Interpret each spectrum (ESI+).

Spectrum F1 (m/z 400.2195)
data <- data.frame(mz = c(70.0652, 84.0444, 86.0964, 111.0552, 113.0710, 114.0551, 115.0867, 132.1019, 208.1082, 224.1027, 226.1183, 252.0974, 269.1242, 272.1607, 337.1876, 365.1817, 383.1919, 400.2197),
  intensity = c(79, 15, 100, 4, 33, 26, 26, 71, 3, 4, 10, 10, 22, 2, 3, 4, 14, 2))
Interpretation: Likely formula C17H29N5O6 ([M+H]+, ion C17H30N5O6+). Estimated probability 0.73. Observed at 3.7 min.
Assigned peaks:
- 70.0652 C4H8N+
- 84.0444 C4H6NO+
- 86.0964 C5H12N+
- 111.0552 C5H7N2O+
- 113.0710 C5H9N2O+
- 114.0551 C5H8NO2+
- 115.0867 C5H11N2O+
- 132.1019 C6H14NO2+
- 226.1183 C10H16N3O3+
- 252.0974 C11H14N3O4+
- 269.1242 C11H17N4O4+
- 383.1919 C17H27N4O6+ loss of NH3
- 400.2197 C17H30N5O6+ (precursor)
Candidates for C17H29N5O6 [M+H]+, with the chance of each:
- CC(C)CC(NC(=O)C(CCCNC(N)=O)NC(=O)C1CCC(=O)N1)C(=O)O (in silico): 9%
- CCC(C)C(NC(=O)C(CCCNC(N)=O)NC(=O)C1CCC(=O)N1)C(=O)O (in silico): 7%
- none of these: 84%

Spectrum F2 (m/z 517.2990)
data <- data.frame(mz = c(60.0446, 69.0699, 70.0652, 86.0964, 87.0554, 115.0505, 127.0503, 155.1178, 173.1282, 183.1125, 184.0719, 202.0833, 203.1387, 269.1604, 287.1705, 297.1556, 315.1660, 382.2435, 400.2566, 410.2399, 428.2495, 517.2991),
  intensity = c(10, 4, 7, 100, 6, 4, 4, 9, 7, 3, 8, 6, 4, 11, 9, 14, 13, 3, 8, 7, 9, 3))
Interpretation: Tentative composition C22H41N6O8+. Estimated probability 0.66. Observed at 3.9 min.
Assigned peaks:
- 60.0446 C2H6NO+
- 69.0699 C5H9+
- 70.0652 C4H8N+
- 86.0964 C5H12N+
- 87.0554 C3H7N2O+
- 115.0505 C4H7N2O2+
- 155.1178 C8H15N2O+
- 173.1282 C8H17N2O2+
- 184.0719 C7H10N3O3+
- 203.1387 C9H19N2O3+
- 287.1705 C12H23N4O4+
- 315.1660 C13H23N4O5+
- 400.2566 C18H34N5O5+
- 410.2399 C19H32N5O5+
- 428.2495 C19H34N5O6+ loss of C3H7NO2
- 517.2991 C22H41N6O8+ (precursor)

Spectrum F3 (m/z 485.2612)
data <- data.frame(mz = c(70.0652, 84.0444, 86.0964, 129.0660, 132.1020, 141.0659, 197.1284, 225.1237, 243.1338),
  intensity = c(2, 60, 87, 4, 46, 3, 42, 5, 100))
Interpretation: Tentative composition C22H37N4O8+. Class: Carboxylic acids and derivatives. Estimated probability 0.90. Observed at 3.9 min.
Assigned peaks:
- 84.0444 C4H6NO+
- 86.0964 C5H12N+
- 129.0660 C5H9N2O2+
- 132.1020 C6H14NO2+
- 197.1284 C10H17N2O2+
- 225.1237 C11H17N2O3+
- 243.1338 C11H19N2O4+

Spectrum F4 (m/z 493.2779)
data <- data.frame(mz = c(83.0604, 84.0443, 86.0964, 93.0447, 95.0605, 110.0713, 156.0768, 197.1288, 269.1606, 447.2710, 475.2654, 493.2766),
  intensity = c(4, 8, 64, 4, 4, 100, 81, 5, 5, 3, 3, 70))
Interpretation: Tentative composition C23H37N6O6+. Estimated probability 0.54. Observed at 4.0 min.
Assigned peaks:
- 83.0604 C4H7N2+
- 84.0443 C4H6NO+
- 86.0964 C5H12N+
- 95.0605 C5H7N2+
- 110.0713 C5H8N3+
- 156.0768 C6H10N3O2+
- 197.1288 C10H17N2O2+
- 269.1606 C12H21N4O3+
- 493.2766 C23H37N6O6+ (precursor)

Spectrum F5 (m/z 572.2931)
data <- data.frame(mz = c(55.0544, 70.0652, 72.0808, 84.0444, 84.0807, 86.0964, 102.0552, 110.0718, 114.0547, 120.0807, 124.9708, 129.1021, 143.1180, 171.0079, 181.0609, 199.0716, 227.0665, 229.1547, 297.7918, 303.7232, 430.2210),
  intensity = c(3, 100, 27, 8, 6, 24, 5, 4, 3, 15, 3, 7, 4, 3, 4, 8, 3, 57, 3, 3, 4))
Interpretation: [M+H]+ of C25H41N5O10; a weak lead is CCC(C)C(N)C(=O)N1CCCC1C(=O)NC(CCC(=O)O)C(=O)NC(CC(=O)O)C(=O)NC(C(=O)O)C(C)C or something close to it. Estimated probability 0.51. Observed at 4.0 min.
Assigned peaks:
- 70.0652 C4H8N+
- 72.0808 C4H10N+
- 84.0444 C4H6NO+
- 84.0807 C5H10N+
- 86.0964 C5H12N+
- 102.0552 C4H8NO2+
- 120.0807 C8H10N+
- 129.1021 C6H13N2O+
- 199.0716 C8H11N2O4+
- 229.1547 C11H21N2O3+

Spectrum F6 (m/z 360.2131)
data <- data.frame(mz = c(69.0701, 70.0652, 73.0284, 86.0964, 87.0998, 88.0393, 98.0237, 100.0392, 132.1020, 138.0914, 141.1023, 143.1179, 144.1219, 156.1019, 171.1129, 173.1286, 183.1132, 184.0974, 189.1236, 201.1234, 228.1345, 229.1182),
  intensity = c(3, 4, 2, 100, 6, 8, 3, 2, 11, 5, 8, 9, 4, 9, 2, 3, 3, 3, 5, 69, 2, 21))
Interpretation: [M+H]+ of C16H29N3O6; a weak lead is Asp-Leu-Ile, CCC(C)C(NC(=O)C(CC(C)C)NC(=O)C(N)CC(=O)O)C(=O)O or something close to it. Class: Polypeptides. Estimated probability 0.51. Observed at 4.1 min.
Assigned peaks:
- 86.0964 C5H12N+
- 88.0393 C3H6NO2+
- 132.1020 C6H14NO2+
- 138.0914 C8H12NO+
- 141.1023 C7H13N2O+
- 143.1179 C7H15N2O+
- 156.1019 C8H14NO2+
- 189.1236 C8H17N2O3+
- 201.1234 C9H17N2O3+
- 229.1182 C10H17N2O4+
Candidates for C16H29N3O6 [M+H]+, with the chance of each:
- Asp-Ile-Ile, CCC(C)C(NC(=O)C(NC(=O)C(N)CC(=O)O)C(C)CC)C(=O)O: 11%
- Asp-Leu-Ile, CCC(C)C(NC(=O)C(CC(C)C)NC(=O)C(N)CC(=O)O)C(=O)O: 8%
- Asp-Leu-Leu, CC(C)CC(NC(=O)C(CC(C)C)NC(=O)C(N)CC(=O)O)C(=O)O: 7%
- Asp-Ile-Leu, CCC(C)C(NC(=O)C(N)CC(=O)O)C(=O)NC(CC(C)C)C(=O)O: 7%
- none of these: 67%

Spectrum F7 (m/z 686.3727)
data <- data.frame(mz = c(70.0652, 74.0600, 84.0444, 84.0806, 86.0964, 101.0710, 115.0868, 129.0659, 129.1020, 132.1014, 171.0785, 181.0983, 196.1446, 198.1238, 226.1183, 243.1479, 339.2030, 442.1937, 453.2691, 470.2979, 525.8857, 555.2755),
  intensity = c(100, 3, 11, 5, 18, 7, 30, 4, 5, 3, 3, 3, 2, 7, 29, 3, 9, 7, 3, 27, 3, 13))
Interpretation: Tentative composition C30H52N7O11+. Estimated probability 0.56. Observed at 4.1 min.
Assigned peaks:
- 70.0652 C4H8N+
- 84.0444 C4H6NO+
- 84.0806 C5H10N+
- 86.0964 C5H12N+
- 101.0710 C4H9N2O+
- 115.0868 C5H11N2O+
- 129.0659 C5H9N2O2+
- 129.1020 C6H13N2O+
- 198.1238 C9H16N3O2+
- 226.1183 C10H16N3O3+
- 442.1937 C18H28N5O8+
- 555.2755 C24H39N6O9+
Candidates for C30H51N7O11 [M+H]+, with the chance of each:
- CCC(C)C(NC(=O)C(CCC(N)=O)NC(=O)C1CCCN1C(=O)C(NC(=O)C(N)CC(=O)O)C(C)CC)C(=O)NC(C(=O)O)C(C)O (in silico): 5%
- CCC(C)C(NC(=O)C(CCC(N)=O)NC(=O)C1CCCN1C(=O)C(CC(=O)O)NC(=O)C(NC(=O)C(N)CC(C)C)C(C)O)C(=O)O: 5%
- CC(C)CC(NC(=O)C(CC(C)C)NC(=O)C1CCCN1C(=O)C(CCC(=O)O)NC(=O)C(N)CC(N)=O)C(=O)NC(C(=O)O)C(C)O: 4%
- none of these: 86%

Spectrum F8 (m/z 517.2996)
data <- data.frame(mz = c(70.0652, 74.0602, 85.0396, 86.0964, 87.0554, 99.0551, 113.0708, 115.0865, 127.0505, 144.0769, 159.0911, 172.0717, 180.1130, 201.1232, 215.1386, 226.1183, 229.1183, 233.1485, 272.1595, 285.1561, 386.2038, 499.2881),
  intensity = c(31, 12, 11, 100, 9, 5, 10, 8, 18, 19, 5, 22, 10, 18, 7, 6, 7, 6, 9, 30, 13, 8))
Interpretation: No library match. Formula: undetermined. Small ions: 172.0717 C6H10N3O3+, 144.0769 C5H10N3O2+, 127.0505 C5H7N2O2+, 115.0865 C5H11N2O+, 113.0708 C5H9N2O+, 87.0554 C3H7N2O+, 86.0964 C5H12N+, 85.0396 C3H5N2O+, 74.0602 C3H8NO+, 70.0652 C4H8N+. Observed at 4.2 min.

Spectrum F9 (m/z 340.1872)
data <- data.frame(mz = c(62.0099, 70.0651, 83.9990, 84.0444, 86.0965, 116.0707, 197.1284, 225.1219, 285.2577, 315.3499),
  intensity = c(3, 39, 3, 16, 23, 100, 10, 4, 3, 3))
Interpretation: [M+H]+ of C16H25N3O5; a weak lead is CCC(C)C(NC(=O)C1CCC(=O)N1)C(=O)N1CCCC1C(=O)O or something close to it. Estimated probability 0.60. Observed at 4.2 min.
Assigned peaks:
- 70.0651 C4H8N+
- 84.0444 C4H6NO+
- 86.0965 C5H12N+
- 116.0707 C5H10NO2+
- 197.1284 C10H17N2O2+
Candidates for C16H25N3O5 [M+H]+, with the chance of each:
- CCC(C)C(NC(=O)C1CCC(=O)N1)C(=O)N1CCCC1C(=O)O: 60%
- CC(C)CC(NC(=O)C1CCC(=O)N1)C(=O)N1CCCC1C(=O)O: 11%
- none of these: 29%

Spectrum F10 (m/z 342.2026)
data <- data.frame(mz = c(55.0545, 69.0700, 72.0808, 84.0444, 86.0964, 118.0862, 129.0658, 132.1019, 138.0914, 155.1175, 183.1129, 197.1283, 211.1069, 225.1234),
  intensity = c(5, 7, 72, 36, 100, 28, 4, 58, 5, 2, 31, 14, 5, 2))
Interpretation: Likely formula C16H27N3O5 ([M+H]+, ion C16H28N3O5+). Class: Carboxylic acids and derivatives. Estimated probability 0.82. Observed at 4.2 min.
Assigned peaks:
- 55.0545 C4H7+
- 69.0700 C5H9+
- 72.0808 C4H10N+
- 84.0444 C4H6NO+
- 86.0964 C5H12N+
- 118.0862 C5H12NO2+
- 129.0658 C5H9N2O2+
- 132.1019 C6H14NO2+
- 138.0914 C8H12NO+
- 183.1129 C9H15N2O2+
- 197.1283 C10H17N2O2+
- 211.1069 C10H15N2O3+
Candidates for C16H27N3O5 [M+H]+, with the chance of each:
- CC(C)CC(NC(=O)C(NC(=O)C1CCC(=O)N1)C(C)C)C(=O)O (in silico): 9%
- CCC(C)C(NC(=O)C(NC(=O)C1CCC(=O)N1)C(C)C)C(=O)O (in silico): 4%
- none of these: 87%

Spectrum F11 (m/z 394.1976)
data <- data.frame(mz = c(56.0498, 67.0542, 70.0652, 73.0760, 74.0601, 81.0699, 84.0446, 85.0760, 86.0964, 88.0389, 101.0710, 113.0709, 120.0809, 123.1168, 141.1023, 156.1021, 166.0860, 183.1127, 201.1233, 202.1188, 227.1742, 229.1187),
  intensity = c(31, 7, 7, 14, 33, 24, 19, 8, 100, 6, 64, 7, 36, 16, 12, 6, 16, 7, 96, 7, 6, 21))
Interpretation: [M+H]+ of C19H27N3O6; a weak lead is Asp-Leu-Phe, CC(C)CC(NC(=O)C(N)CC(=O)O)C(=O)NC(Cc1ccccc1)C(=O)O or something close to it. Estimated probability 0.51. Observed at 4.3 min.
Assigned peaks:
- 56.0498 C3H6N+
- 67.0542 C5H7+
- 70.0652 C4H8N+
- 73.0760 C3H9N2+
- 74.0601 C3H8NO+
- 81.0699 C6H9+
- 84.0446 C4H6NO+
- 85.0760 C4H9N2+
- 86.0964 C5H12N+
- 88.0389 C3H6NO2+
- 101.0710 C4H9N2O+
- 113.0709 C5H9N2O+
- 120.0809 C8H10N+
- 123.1168 C9H15+
- 141.1023 C7H13N2O+
- 156.1021 C8H14NO2+
- 166.0860 C9H12NO2+
- 183.1127 C9H15N2O2+
- 201.1233 C9H17N2O3+
- 202.1188 C8H16N3O3+
- 229.1187 C10H17N2O4+
Candidates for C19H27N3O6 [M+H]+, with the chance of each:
- Asp-Ile-Phe, CCC(C)C(NC(=O)C(N)CC(=O)O)C(=O)NC(Cc1ccccc1)C(=O)O: 10%
- Asp-Leu-Phe, CC(C)CC(NC(=O)C(N)CC(=O)O)C(=O)NC(Cc1ccccc1)C(=O)O: 9%
- none of these: 81%

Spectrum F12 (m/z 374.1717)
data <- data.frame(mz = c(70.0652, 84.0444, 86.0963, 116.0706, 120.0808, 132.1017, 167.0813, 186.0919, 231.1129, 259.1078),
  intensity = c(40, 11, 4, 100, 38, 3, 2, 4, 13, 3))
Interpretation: [M+H]+ of C19H23N3O5; a weak lead is O=C1CCC(C(=O)NC(Cc2ccccc2)C(=O)N2CCCC2C(=O)O)N1 or something close to it. Estimated probability 0.62. Observed at 4.4 min.
Assigned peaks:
- 70.0652 C4H8N+
- 84.0444 C4H6NO+
- 86.0963 C5H12N+
- 116.0706 C5H10NO2+
- 120.0808 C8H10N+
- 231.1129 C13H15N2O2+
Candidates, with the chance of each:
- O=C1CCC(C(=O)NC(Cc2ccccc2)C(=O)N2CCCC2C(=O)O)N1 as [M+H]+: 62%
- Glu-Phe-Pro, NC(CCC(=O)O)C(=O)NC(Cc1ccccc1)C(=O)N1CCCC1C(=O)O as [M+H-H2O]+: 8%
- none of these: 30%

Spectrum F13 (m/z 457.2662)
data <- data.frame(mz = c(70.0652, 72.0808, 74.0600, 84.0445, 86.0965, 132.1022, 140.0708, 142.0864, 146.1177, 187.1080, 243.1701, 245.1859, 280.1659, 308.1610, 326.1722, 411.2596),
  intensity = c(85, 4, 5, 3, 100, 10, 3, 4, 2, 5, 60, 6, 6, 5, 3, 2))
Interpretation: Likely formula C21H36N4O7 ([M+H]+, ion C21H37N4O7+). This scan alone may not settle the call. Estimated probability 0.80. Observed at 4.5 min.
Assigned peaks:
- 70.0652 C4H8N+
- 72.0808 C4H10N+
- 74.0600 C3H8NO+
- 86.0965 C5H12N+
- 132.1022 C6H14NO2+
- 142.0864 C7H12NO2+
- 187.1080 C8H15N2O3+
- 243.1701 C12H23N2O3+
- 245.1859 C12H25N2O3+
- 280.1659 C14H22N3O3+
- 308.1610 C15H22N3O4+

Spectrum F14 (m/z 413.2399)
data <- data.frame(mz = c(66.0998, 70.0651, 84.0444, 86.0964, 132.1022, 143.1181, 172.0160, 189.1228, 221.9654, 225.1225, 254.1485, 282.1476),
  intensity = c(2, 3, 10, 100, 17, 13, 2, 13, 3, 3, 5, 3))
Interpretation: Likely formula C19H32N4O6 ([M+H]+, ion C19H33N4O6+). Estimated probability 0.78. Observed at 4.6 min.
Assigned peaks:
- 84.0444 C4H6NO+
- 86.0964 C5H12N+
- 132.1022 C6H14NO2+
- 143.1181 C7H15N2O+
- 189.1228 C8H17N2O3+

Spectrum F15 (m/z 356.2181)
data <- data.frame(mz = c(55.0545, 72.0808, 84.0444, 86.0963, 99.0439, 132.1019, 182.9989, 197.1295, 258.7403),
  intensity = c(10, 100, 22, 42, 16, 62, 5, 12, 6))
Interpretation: Tentative composition C17H30N3O5+. Estimated probability 0.81. Observed at 4.9 min.
Assigned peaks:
- 55.0545 C4H7+
- 72.0808 C4H10N+
- 84.0444 C4H6NO+
- 86.0963 C5H12N+
- 99.0439 C5H7O2+
- 132.1019 C6H14NO2+

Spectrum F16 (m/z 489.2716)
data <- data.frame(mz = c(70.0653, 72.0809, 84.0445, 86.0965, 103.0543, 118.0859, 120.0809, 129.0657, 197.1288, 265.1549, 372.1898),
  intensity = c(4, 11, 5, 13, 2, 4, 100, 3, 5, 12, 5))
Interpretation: Likely formula C25H36N4O6 ([M+H]+, ion C25H37N4O6+). Class: Polypeptides. Estimated probability 0.88. Observed at 4.9 min.
Assigned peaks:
- 70.0653 C4H8N+
- 72.0809 C4H10N+
- 84.0445 C4H6NO+
- 86.0965 C5H12N+
- 120.0809 C8H10N+
- 197.1288 C10H17N2O2+
- 265.1549 C14H21N2O3+
Candidates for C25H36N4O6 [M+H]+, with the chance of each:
- CCC(C)C(NC(=O)C1CCC(=O)N1)C(=O)NC(Cc1ccccc1)C(=O)NC(C(=O)O)C(C)C (in silico): 10%
- CC(C)CC(NC(=O)C1CCC(=O)N1)C(=O)NC(Cc1ccccc1)C(=O)NC(C(=O)O)C(C)C (in silico): 6%
- none of these: 84%

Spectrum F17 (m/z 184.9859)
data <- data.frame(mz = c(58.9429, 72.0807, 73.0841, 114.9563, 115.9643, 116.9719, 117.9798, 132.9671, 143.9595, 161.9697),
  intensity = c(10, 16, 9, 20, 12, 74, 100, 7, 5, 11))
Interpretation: Likely inorganic or metal-containing ion. Estimated probability 0.80. Observed at 4.9 min.

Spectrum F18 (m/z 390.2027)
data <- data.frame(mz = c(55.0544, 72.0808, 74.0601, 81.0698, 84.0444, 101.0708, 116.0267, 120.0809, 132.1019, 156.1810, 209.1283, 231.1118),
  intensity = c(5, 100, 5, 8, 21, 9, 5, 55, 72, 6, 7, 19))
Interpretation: Likely formula C20H27N3O5 ([M+H]+, ion C20H28N3O5+). Estimated probability 0.78. Observed at 5.0 min.
Assigned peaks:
- 55.0544 C4H7+
- 72.0808 C4H10N+
- 74.0601 C3H8NO+
- 81.0698 C6H9+
- 84.0444 C4H6NO+
- 101.0708 C4H9N2O+
- 120.0809 C8H10N+
- 132.1019 C6H14NO2+
- 209.1283 C11H17N2O2+
- 231.1118 C13H15N2O2+
Candidates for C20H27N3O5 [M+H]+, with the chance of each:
- COC(=O)C(NC(=O)C(Cc1ccccc1)NC(=O)C1CCC(=O)N1)C(C)C (in silico): 12%
- none of these: 88%

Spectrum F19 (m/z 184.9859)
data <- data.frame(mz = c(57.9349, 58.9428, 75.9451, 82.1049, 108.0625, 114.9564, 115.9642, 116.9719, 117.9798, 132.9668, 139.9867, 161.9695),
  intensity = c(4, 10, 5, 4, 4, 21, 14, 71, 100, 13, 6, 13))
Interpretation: Likely inorganic or metal-containing ion. Estimated probability 0.80. Observed at 5.1 min.

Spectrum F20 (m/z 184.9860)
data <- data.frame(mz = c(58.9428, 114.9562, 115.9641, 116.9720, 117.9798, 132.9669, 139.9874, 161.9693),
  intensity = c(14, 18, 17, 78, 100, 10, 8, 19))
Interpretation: Likely inorganic or metal-containing ion. Estimated probability 0.80. Observed at 5.1 min.

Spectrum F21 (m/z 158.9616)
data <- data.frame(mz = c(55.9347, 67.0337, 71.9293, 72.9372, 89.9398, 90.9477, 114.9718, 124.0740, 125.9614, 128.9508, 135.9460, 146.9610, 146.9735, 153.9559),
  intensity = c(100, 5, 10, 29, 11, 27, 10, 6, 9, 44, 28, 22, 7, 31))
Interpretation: Likely inorganic or metal-containing ion. Estimated probability 0.80. Observed at 5.2 min.

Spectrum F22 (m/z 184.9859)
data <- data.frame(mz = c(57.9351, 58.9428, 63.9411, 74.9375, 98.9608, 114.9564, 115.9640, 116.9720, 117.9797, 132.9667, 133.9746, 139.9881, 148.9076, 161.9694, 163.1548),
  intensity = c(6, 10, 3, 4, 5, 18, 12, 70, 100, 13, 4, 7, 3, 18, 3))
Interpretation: Likely inorganic or metal-containing ion. Estimated probability 0.80. Observed at 5.2 min.

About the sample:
Organism or sample type: Homo sapiens
Acquired on: Q Exactive
Sample metadata: clinical group: cystic fibrosis; treatment: before Trikafta
Title: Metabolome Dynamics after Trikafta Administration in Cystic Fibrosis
Keywords: Cystic fibrosis, TRIKAFTA
